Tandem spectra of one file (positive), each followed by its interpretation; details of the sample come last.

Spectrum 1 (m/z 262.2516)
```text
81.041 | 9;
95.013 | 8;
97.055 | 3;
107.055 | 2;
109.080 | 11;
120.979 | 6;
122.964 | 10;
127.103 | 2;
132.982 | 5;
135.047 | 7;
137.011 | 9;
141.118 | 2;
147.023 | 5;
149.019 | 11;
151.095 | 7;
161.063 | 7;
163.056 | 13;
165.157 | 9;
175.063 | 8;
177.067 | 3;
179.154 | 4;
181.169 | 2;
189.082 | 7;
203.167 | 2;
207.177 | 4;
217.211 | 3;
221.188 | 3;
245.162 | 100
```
Tentative composition C18H32N+. A better scan would help confirm this. Much of the strong signal is not assigned to this ion. Retention 21.4 min.

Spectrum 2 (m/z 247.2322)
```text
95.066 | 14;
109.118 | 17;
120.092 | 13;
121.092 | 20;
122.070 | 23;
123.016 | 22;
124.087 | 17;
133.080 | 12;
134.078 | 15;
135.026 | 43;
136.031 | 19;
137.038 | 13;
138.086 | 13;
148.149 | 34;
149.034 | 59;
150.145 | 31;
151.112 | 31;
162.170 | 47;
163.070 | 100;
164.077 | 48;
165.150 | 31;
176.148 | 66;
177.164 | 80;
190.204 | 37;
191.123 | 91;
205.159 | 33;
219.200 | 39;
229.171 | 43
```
Unknown. Retention 21.5 min.

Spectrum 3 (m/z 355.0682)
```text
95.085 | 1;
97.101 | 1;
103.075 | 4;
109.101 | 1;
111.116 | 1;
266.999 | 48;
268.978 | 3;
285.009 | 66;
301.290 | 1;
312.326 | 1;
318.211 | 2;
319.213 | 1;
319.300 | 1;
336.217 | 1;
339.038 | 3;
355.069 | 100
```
Likely siloxane background ion. Retention 21.5 min.

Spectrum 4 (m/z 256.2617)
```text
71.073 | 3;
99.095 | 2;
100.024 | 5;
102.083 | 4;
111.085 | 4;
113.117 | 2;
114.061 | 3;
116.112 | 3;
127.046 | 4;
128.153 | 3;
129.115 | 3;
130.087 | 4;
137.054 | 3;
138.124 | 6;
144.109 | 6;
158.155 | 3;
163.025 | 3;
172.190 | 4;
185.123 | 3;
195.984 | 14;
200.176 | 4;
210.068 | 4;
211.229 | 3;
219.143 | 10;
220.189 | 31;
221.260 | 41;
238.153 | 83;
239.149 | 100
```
Tentative composition C16H34NO+. A better scan would help confirm this. Much of the strong signal is not assigned to this ion. Retention 21.6 min.

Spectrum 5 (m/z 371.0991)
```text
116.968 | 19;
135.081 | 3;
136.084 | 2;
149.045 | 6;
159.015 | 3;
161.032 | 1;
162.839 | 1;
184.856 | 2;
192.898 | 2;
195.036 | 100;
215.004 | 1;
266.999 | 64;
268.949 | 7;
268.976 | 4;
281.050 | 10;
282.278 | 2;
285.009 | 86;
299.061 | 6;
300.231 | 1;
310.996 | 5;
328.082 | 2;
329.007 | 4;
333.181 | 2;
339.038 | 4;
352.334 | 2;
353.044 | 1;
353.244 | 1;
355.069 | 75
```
Likely siloxane background ion. Retention 21.6 min.

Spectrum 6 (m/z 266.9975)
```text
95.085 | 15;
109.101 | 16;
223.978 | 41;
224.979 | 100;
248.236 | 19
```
Not annotated. Retention 21.6 min.

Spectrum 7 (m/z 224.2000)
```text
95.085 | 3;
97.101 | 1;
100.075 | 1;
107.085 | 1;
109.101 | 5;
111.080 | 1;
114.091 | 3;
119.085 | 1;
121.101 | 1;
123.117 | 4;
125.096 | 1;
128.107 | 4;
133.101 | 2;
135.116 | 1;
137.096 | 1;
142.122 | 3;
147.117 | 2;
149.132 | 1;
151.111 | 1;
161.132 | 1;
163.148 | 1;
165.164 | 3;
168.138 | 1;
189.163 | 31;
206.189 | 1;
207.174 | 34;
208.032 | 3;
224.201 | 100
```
Neutral losses: NH3 to 207.174, H2O + NH3 to 189.163. Tentatively the lipid FA 14:2 amide (C14H25NO, [M+H]+). Retention 21.7 min.

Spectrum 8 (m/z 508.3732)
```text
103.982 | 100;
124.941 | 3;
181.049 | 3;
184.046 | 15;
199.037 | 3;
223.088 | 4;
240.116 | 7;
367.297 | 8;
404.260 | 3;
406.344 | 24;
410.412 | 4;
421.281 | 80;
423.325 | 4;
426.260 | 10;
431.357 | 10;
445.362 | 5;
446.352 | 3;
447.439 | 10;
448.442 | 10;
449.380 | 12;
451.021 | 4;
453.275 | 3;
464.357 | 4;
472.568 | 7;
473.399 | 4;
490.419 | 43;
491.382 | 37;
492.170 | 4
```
Tentative composition C26H55NO6P+. Retention 21.9 min.

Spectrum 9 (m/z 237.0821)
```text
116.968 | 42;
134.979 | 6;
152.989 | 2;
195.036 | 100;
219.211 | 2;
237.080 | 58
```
Probably not a sample metabolite as such: calcium adduct ion, CaC8H21O3S+. Retention 21.9 min.

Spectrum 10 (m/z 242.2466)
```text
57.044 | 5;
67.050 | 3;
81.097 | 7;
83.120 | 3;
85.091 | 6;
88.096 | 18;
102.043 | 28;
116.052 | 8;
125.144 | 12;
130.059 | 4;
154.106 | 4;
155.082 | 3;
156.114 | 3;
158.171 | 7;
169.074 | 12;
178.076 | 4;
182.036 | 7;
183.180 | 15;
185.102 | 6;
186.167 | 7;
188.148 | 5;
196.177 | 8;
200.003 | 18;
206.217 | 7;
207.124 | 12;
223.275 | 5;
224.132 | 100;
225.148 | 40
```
Tentative composition C15H32NO+. Much of the strong signal is not assigned to this ion. Retention 22.0 min.

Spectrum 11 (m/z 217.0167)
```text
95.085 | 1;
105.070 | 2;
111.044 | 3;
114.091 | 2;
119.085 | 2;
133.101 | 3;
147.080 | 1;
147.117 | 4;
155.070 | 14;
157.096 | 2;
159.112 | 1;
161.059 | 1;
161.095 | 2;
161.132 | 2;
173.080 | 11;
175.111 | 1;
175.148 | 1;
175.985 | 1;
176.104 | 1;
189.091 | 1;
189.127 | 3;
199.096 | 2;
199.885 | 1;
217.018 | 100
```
Small ions: 111.044 C6H7O2+. Retention 22.0 min.

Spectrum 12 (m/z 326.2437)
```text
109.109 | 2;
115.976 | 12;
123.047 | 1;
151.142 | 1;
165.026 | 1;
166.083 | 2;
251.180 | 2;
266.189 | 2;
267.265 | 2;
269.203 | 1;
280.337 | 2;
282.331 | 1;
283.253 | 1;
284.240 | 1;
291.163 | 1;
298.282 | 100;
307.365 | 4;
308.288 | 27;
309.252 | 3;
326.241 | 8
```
Tentative composition C20H33NNaO+. This ion alone may not settle the call. Much of the strong signal is not assigned to this ion. Retention 22.0 min.

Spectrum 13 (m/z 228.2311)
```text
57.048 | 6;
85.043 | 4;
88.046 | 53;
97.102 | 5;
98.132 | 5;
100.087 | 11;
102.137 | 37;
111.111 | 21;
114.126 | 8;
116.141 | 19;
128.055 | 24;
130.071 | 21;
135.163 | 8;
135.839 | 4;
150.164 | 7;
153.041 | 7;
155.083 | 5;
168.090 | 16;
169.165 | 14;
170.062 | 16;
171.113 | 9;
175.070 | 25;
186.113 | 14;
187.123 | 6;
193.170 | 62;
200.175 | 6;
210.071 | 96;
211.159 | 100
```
Tentative composition C14H30NO+. Much of the strong signal is not assigned to this ion. Retention 22.1 min.

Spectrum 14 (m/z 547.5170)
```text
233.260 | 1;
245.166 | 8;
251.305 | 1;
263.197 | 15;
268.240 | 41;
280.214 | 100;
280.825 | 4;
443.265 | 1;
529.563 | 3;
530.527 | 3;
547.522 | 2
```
Tentative formulas, best first: C35H67N2O2+ 0.33. Retention 22.1 min.

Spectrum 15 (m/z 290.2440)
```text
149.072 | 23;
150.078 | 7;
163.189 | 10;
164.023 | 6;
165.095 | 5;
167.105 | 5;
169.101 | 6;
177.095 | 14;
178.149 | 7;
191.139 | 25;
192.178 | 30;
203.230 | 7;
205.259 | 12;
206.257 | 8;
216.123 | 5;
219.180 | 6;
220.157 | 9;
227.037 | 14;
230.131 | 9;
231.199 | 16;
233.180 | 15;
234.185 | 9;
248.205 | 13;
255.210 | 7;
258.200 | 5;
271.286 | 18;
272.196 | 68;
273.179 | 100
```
Composition C17H33NNaO+; not identified further. This ion alone may not settle the call. Much of the strong signal is not assigned to this ion. Retention 22.2 min.

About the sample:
Sample origin: Homo sapiens
Acquired on: LTQ Orbitrap Velos
Material: Calu-3 2B4 cells
Time: 24 hours
Method: lipidomics, positive mode
Treatment: mock infection
Title: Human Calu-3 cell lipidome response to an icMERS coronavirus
